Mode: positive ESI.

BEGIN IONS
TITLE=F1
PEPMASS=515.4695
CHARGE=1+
236.1492 999
95.0855 955 C7H11+
81.0700 781 C6H9+
109.1012 743 C8H13+
237.1524 592
121.1012 401 C9H13+
497.4031 397
443.4237 376 C31H55O+ (loss of H8O4)
135.1169 340 C10H15+
83.0856 325 C6H11+
425.4142 325 C31H53+ (loss of H10O5)
97.1010 284 C7H13+
123.1167 278 C9H15+
93.0698 212 C7H9+
END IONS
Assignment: Ion C31H63O5+, likely [M+H]+ of C31H62O5; structure open. (p = 0.95). Retention 5.7 min.
Structure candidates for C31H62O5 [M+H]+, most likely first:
- 2-[2,2,3,3-tetrakis(2-hydroxyethyl)cyclohenicosyl]ethanol, OCCC1CCCCCCCCCCCCCCCCCCC(CCO)(CCO)C1(CCO)CCO, p=0.12
- [2,2,3,3-tetrakis(hydroxymethyl)cyclohexacosyl]methanol, OCC1CCCCCCCCCCCCCCCCCCCCCCCC(CO)(CO)C1(CO)CO, p=0.06
- other, p=0.82

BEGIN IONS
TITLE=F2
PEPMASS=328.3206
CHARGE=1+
90.0913 999 C4H12NO+
328.3208 495 C20H42NO2+ precursor
310.3089 136 C20H40NO+ (loss of H2O)
95.0851 39
253.8226 39
91.9356 37
81.0702 36
END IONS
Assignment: Likely NAE 18:0, CCCCCCCCCCCCCCCCCC(=O)NCCO or a close isomer (C20H41NO2, [M+H]+). (p = 0.80). Retention 6.2 min.

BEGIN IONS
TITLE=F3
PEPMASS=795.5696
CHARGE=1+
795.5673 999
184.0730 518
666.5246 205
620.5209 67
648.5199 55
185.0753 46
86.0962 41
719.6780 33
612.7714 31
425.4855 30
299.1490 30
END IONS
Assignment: Neutral losses: C5H7NO3 to 666.5246. Fragments with one fitting formula: 86.0962 C5H12N+. Formula: undetermined. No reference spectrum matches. Retention 9.8 min.

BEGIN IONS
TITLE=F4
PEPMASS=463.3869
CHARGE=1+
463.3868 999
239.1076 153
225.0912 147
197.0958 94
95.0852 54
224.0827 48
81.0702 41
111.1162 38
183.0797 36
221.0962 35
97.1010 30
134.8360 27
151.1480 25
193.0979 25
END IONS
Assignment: Fragments with one fitting formula: 151.1480 C11H19+, 111.1162 C8H15+, 97.1010 C7H13+, 95.0852 C7H11+, 81.0702 C6H9+. Formula: undetermined. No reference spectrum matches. Retention 9.0 min.

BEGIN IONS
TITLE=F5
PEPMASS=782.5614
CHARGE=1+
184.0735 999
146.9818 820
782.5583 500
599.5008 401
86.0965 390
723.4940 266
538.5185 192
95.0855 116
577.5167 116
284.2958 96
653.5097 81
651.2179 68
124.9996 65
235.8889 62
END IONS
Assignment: Fragments with one fitting formula: 95.0855 C7H11+, 86.0965 C5H12N+. Formula: undetermined. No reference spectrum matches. Retention 9.6 min.

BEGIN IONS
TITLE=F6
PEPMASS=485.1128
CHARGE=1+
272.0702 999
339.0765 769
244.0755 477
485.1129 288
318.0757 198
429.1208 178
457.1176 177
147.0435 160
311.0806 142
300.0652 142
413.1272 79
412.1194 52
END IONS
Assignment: Neutral losses: CO to 457.1176. Candidate ion formulas, none certain: C30H17N2O5+ (score 0.34, explains 92%). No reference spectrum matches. Retention 4.7 min.

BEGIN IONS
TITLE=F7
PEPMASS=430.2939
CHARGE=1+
430.2938 999 C25H37N5Na+ precursor
158.0436 250 C5H5N5Na+
133.0644 125
251.1288 32 C15H15N4+
95.0861 32 C7H11+
353.7651 23
297.2198 23
END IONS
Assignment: Ion C25H37N5Na+, likely [M+Na]+ of C25H37N5; structure open. This ion alone may not settle the call. (p = 0.81). Retention 5.0 min.

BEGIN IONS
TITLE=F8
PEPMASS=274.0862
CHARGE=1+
274.0859 999 C18H12NO2+ precursor
246.0911 438 C17H12NO+ (loss of CO)
256.2640 10
257.0820 10
245.2706 8
108.0811 7
184.2146 7
END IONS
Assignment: Best ion formula, uncertain: C18H12NO2+. (p = 0.77). Retention 4.6 min.

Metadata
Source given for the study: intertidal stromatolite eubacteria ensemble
Mass spectrometer: Q Exactive
Preparation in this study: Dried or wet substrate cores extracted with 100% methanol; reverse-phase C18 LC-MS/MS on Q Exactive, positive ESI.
Time: day 2
Method: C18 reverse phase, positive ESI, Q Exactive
Core depth: middle
Extract: methanol (100%)
Material: stromatolite substrate core
Setting: Lower of pool
Data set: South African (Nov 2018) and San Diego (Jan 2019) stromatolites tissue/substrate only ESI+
